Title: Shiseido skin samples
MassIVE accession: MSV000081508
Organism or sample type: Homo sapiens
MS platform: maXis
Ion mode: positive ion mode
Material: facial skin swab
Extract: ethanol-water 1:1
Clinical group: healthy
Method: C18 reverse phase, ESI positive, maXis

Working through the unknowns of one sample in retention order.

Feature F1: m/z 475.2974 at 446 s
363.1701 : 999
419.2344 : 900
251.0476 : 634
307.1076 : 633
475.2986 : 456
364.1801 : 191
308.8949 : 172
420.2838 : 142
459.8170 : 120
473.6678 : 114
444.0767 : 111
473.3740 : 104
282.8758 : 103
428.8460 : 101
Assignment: [M+H]+ of C28H43O4P; best candidate, uncertain: bis(2,4-ditert-butylphenyl) hydrogen phosphate, CC(C)(C)c1ccc(OP(=O)(O)Oc2ccc(C(C)(C)C)cc2C(C)(C)C)c(C(C)(C)C)c1. This scan alone may not settle the call. Estimated probability 0.53.
Ranked candidates for C28H43O4P [M+H]+: bis(2,4-ditert-butylphenyl) hydrogen phosphate, CC(C)(C)c1ccc(OP(=O)(O)Oc2ccc(C(C)(C)C)cc2C(C)(C)C)c(C(C)(C)C)c1 (0.53); bis(3,5-ditert-butylphenyl) hydrogen phosphate, CC(C)(C)c1cc(OP(=O)(O)Oc2cc(C(C)(C)C)cc(C(C)(C)C)c2)cc(C(C)(C)C)c1 (0.03); something else (0.44)

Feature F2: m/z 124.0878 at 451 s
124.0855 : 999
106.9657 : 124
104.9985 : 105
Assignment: Ion formula probably C6H10N3+. This scan alone may not settle the call.

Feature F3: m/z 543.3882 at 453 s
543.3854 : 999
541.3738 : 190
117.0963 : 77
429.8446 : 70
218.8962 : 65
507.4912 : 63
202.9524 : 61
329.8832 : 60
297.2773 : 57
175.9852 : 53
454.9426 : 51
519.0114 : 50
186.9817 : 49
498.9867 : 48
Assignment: Ion formula probably C28H56NaO8+. This ion alone may not settle the call.

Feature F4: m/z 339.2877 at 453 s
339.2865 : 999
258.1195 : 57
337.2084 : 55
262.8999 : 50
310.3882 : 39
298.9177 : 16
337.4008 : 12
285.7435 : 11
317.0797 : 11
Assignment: Composition C19H40NaO3+; not identified further. This ion alone may not settle the call.

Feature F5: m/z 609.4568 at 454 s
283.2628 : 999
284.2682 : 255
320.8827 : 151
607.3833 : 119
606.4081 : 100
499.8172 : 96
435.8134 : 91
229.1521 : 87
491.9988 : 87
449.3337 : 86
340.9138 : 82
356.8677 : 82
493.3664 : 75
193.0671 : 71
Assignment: [M+H]+ of C32H64O10; a weak lead is CCCCCCCCCCCCCCCC(=O)OCCOCCOCCOCCOCCOCCOCCOCCO or something close to it. This scan alone may not settle the call. Estimated probability 0.66.
Ranked candidates for C32H64O10 [M+H]+: CCCCCCCCCCCCCCCC(=O)OCCOCCOCCOCCOCCOCCOCCOCCO (0.66); something else (0.34)

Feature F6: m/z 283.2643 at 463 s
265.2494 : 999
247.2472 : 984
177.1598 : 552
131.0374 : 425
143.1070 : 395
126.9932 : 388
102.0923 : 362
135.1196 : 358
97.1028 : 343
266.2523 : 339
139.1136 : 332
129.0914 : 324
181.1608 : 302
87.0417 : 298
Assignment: Likely formula C18H34O2 ([M+H]+, ion C18H35O2+). Much of the strong signal is not assigned to this ion.

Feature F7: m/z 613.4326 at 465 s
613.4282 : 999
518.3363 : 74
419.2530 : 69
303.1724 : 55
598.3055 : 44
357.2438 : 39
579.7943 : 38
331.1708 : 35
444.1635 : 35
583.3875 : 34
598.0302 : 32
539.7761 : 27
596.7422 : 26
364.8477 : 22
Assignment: Ion formula probably C32H62NaO9+. This ion alone may not settle the call.

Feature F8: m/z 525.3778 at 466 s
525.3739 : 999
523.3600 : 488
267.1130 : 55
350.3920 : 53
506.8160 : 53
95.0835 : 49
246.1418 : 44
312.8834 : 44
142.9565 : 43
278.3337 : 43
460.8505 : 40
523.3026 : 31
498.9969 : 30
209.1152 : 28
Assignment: Composition C28H54NaO7+; not identified further. This scan alone may not settle the call.

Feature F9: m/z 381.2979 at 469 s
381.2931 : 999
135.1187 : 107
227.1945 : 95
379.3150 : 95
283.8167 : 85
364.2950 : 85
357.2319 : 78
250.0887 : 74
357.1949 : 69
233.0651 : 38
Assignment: Ion formula probably C21H42NaO4+. This ion alone may not settle the call.

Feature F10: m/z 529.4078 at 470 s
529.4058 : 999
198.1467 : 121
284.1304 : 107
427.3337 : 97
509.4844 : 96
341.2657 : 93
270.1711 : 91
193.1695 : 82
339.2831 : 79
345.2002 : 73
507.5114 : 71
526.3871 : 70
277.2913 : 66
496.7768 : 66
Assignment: Ion formula probably C28H58NaO7+. This ion alone may not settle the call.

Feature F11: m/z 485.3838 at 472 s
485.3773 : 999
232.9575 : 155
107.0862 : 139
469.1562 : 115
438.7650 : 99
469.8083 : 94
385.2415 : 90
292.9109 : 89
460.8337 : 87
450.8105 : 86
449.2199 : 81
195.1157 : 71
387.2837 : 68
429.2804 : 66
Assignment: Ion formula probably C26H54NaO6+. This ion alone may not settle the call.

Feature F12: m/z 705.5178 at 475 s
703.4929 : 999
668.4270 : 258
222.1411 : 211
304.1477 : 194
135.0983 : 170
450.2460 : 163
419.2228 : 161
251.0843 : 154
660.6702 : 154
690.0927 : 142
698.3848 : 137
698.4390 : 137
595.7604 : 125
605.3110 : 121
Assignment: Ion formula probably C36H74NaO11+. This ion alone may not settle the call.

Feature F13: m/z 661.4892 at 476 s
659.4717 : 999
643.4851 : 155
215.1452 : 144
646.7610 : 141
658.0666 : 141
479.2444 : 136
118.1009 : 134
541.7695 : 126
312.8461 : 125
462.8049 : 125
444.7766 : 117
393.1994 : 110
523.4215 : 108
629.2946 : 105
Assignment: Ion formula probably C34H70NaO10+. This ion alone may not settle the call.

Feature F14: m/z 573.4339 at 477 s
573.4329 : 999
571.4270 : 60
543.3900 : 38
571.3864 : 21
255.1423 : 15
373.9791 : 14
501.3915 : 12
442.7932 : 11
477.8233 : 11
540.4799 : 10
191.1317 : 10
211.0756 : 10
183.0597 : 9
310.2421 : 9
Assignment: Composition C30H62NaO8+; not identified further. This ion alone may not settle the call.

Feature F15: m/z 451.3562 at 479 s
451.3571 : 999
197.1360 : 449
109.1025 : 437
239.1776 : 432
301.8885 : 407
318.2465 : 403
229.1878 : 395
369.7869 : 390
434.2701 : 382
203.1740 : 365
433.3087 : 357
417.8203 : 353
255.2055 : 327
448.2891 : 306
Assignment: Composition C31H47O2+; not identified further. This scan alone may not settle the call. Much of the strong signal is not assigned to this ion.

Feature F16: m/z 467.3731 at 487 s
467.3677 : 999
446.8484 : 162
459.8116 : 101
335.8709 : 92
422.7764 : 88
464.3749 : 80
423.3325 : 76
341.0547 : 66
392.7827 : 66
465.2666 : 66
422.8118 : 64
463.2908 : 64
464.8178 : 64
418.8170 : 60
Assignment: Ion formula probably C26H52NaO5+. This ion alone may not settle the call.

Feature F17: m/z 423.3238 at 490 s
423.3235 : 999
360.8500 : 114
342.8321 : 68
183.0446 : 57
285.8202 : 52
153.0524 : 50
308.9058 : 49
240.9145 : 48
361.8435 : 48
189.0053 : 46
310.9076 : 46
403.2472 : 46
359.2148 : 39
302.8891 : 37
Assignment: Ion formula probably C27H44NaO2+. This ion alone may not settle the call.

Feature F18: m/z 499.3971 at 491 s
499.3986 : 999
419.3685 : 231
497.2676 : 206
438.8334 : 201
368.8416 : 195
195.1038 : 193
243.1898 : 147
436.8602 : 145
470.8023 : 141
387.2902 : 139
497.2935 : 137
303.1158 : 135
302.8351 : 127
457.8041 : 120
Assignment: Composition C27H56NaO6+; not identified further. This ion alone may not settle the call.

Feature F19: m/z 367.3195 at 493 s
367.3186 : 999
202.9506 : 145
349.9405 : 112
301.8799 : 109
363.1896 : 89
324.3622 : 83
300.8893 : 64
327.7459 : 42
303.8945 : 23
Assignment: Ion formula probably C21H44NaO3+. This ion alone may not settle the call.

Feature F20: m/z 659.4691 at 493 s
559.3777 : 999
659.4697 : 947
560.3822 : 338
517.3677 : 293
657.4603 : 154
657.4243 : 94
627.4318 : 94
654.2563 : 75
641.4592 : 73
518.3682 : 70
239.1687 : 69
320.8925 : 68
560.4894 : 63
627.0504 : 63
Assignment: [M+Na]+ of C34H68O10; a weak lead is CCCCCCCCCCCCCCCCCC(=O)OCCOCCOCCOCCOCCOCCOCCOCCO or something close to it. This ion alone may not settle the call. Estimated probability 0.54.

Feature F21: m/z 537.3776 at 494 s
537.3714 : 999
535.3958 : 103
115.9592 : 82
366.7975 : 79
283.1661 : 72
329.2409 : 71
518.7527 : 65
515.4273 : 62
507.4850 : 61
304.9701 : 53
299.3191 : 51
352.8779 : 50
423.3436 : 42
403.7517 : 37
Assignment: Composition C29H54NaO7+; not identified further. This ion alone may not settle the call.

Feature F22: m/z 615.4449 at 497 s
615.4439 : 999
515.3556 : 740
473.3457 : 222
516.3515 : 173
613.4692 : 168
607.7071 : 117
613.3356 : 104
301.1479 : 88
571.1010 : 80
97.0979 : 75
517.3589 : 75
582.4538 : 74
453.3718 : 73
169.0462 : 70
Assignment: Ion formula probably C32H64NaO9+. This ion alone may not settle the call. Estimated probability 0.64.

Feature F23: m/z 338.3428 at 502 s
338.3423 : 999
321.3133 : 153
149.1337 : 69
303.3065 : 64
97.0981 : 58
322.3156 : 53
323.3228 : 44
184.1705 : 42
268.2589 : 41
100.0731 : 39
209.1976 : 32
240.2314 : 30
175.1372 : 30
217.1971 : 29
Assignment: Probably FA 22:1 amide, C22H43NO, as [M+H]+.

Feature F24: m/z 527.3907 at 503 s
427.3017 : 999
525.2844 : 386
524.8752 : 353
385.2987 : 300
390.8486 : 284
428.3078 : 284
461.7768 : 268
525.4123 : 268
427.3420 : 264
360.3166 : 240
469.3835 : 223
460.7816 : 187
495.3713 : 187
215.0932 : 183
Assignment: Ion formula probably C28H56NaO7+. This ion alone may not settle the call.

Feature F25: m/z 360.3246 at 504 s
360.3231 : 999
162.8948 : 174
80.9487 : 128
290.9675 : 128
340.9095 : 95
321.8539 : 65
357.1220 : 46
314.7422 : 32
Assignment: Composition C22H43NNaO+; not identified further. This ion alone may not settle the call.

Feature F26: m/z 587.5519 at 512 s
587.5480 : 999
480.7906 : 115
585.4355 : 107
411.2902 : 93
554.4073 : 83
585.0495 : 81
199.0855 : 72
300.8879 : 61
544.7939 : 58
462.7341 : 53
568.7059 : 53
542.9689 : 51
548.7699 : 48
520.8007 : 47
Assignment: Composition C36H72N2NaO2+; not identified further. This ion alone may not settle the call.

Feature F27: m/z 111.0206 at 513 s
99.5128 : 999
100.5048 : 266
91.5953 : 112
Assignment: Ion formula probably C2H8O3P+. This scan alone may not settle the call. Much of the strong signal is not assigned to this ion.

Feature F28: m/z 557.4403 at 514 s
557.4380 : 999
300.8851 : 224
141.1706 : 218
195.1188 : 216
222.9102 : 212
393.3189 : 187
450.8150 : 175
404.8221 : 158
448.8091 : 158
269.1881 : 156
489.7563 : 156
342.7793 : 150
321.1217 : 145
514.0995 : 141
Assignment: Ion formula probably C30H62NaO7+. This ion alone may not settle the call. Much of the strong signal is not assigned to this ion.

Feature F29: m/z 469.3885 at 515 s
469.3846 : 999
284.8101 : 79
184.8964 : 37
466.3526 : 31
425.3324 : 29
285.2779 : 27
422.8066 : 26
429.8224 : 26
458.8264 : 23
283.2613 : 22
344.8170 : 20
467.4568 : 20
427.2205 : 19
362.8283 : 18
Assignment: Ion formula probably C26H54NaO5+. This ion alone may not settle the call.
